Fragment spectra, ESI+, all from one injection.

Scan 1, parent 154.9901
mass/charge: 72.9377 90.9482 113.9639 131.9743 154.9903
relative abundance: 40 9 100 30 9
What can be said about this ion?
Likely inorganic or metal-containing ion. tR 689 s.

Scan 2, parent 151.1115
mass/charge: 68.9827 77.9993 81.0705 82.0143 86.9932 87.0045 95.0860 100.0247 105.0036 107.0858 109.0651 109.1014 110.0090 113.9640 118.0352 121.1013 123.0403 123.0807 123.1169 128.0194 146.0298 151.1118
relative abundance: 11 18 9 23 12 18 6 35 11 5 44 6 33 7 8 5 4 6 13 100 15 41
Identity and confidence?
Neutral losses: CO to 123.1169, C3H6 to 109.0651. Ion C10H15O+, likely [M+H]+ of C10H14O; structure open. Much of the strong signal is not assigned to this ion. tR 689 s.

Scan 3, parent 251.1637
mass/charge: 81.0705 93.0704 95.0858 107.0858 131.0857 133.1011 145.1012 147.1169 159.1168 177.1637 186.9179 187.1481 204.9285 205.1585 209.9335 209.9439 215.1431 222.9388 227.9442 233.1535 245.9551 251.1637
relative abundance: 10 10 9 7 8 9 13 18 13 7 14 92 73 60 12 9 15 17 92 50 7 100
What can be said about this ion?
Neutral losses: H2O to 233.1535, 2 H2O to 215.1431, CH2O2 to 205.1585, CH2O2 + H2O to 187.1481. Ion C15H23O3+, likely [M+H]+ of C15H22O3; structure open. tR 684 s.

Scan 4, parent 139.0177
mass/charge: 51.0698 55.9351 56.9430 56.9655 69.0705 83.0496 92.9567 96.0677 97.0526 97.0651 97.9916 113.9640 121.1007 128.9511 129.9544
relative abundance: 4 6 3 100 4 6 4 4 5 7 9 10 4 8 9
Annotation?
Likely inorganic or metal-containing ion. tR 690 s.

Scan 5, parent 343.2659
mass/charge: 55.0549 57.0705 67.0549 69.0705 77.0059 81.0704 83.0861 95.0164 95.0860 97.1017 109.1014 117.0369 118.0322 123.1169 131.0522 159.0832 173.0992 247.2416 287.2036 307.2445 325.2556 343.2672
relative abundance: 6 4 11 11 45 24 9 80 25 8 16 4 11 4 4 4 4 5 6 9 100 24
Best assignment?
Neutral losses: H2O to 325.2556. Ion C20H39O2S+, likely [M+H]+ of C20H38O2S; structure open. tR 694 s.
Ranked candidates for C20H38O2S [M+H]+: CCCCCC=CCC=CCCCCCCCCS(=O)CCO (in silico) 0.18 | something else 0.82

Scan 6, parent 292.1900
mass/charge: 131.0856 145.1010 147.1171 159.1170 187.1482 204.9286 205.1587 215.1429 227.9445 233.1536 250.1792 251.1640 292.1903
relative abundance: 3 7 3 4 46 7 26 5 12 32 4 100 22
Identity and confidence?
Tentative composition C17H26NO3+. tR 686 s.

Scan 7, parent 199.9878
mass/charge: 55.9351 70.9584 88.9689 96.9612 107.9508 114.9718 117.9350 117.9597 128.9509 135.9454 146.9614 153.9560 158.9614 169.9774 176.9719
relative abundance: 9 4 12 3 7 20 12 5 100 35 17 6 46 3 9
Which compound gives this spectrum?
Likely inorganic or metal-containing ion. tR 695 s.

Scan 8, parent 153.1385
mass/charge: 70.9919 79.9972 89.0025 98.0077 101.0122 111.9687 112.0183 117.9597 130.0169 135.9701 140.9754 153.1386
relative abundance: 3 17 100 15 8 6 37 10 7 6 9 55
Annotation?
The ion is C9H17N2+. This ion alone may not settle the call. Much of the strong signal is not assigned to this ion. tR 692 s.

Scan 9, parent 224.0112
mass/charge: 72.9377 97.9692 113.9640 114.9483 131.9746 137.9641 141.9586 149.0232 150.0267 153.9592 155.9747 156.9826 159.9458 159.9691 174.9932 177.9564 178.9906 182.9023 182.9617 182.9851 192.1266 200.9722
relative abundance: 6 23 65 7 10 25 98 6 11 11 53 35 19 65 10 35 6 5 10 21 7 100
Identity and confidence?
Likely inorganic or metal-containing ion. tR 689 s.

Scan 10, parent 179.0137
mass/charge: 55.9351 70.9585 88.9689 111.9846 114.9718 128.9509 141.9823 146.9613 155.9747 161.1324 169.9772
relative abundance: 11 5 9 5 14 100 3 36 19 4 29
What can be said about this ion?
Likely inorganic or metal-containing ion. tR 691 s.

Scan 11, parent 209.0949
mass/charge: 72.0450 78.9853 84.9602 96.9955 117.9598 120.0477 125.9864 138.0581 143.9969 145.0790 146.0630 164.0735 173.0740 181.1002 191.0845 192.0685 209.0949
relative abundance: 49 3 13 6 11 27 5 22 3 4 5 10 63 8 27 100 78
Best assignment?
Neutral losses: NH3 to 192.0685, H2O to 191.0845, 2 H2O to 173.0740. Tentative composition C7H17N2O3S+. The call may need more than this one scan. tR 687 s.

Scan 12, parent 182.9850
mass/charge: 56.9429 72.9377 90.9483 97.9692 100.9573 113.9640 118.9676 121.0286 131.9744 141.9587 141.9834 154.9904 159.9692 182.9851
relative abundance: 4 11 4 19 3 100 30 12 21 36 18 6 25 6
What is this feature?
Likely iron adduct ion: FeC5H7N2O2+. tR 694 s.

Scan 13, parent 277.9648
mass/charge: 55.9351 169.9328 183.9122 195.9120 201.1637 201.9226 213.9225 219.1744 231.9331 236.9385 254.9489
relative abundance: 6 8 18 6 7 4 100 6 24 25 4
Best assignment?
Likely inorganic or metal-containing ion. tR 690 s.

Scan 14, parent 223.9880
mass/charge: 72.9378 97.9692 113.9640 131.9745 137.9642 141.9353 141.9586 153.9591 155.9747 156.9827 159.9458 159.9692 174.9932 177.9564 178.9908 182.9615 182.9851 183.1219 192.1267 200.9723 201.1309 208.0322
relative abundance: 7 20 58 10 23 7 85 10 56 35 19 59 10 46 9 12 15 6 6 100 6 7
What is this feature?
Likely inorganic or metal-containing ion. tR 694 s.

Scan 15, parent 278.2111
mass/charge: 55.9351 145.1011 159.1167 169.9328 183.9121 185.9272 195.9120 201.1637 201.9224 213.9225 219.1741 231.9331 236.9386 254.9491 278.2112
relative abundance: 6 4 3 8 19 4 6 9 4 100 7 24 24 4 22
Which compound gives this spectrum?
Tentative composition C17H28NO2+. This ion alone may not settle the call. Much of the strong signal is not assigned to this ion. tR 691 s.

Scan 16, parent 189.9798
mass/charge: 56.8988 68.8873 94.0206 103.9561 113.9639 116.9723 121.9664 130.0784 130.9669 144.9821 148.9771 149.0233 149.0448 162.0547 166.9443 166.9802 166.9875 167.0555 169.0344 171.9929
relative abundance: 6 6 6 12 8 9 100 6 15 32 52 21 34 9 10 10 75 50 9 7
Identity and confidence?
Likely inorganic or metal-containing ion. tR 694 s.

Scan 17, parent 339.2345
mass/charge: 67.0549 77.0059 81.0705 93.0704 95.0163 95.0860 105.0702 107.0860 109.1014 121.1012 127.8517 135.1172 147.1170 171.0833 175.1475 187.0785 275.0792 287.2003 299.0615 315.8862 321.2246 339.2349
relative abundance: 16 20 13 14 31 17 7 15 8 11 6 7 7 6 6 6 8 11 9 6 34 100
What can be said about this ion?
Neutral losses: H2O to 321.2246. Low-mass fragments fit 107.0860 C8H11+, 95.0860 C7H11+, 67.0549 C5H7+. No confident formula. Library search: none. tR 688 s.

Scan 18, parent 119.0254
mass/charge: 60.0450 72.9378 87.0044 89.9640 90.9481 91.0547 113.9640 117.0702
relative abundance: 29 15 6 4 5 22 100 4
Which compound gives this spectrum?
Likely inorganic or metal-containing ion. tR 689 s.

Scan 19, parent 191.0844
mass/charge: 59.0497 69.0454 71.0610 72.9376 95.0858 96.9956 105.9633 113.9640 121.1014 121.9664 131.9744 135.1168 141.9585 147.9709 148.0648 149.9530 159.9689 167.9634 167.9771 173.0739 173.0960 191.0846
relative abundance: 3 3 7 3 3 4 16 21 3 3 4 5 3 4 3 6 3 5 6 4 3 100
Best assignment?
Neutral losses: H2O to 173.0739. Low-mass fragments fit 95.0858 C7H11+, 71.0610 C3H7N2+, 59.0497 C3H7O+. No confident formula. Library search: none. tR 691 s.

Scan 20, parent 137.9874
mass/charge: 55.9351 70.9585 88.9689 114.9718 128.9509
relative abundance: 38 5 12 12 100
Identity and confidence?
Likely inorganic or metal-containing ion. tR 692 s.

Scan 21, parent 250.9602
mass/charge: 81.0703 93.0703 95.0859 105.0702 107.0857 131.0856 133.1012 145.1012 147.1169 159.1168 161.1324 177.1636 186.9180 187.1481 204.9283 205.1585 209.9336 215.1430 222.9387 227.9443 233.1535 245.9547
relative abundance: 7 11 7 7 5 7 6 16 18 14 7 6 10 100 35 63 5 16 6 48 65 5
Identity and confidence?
Likely inorganic or metal-containing ion. A better scan would help confirm this. tR 686 s.

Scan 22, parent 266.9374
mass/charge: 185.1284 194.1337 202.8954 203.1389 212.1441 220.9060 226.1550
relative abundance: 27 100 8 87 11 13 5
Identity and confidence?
Likely inorganic or metal-containing ion. A better scan would help confirm this. tR 685 s.

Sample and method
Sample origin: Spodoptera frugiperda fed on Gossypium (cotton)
MS platform: Q Exactive
Preparation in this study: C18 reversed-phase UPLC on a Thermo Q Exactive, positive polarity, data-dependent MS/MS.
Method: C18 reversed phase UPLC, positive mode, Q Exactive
Material: larval faeces
Title: Massive Cotton pos gutcontent faeces
Accession: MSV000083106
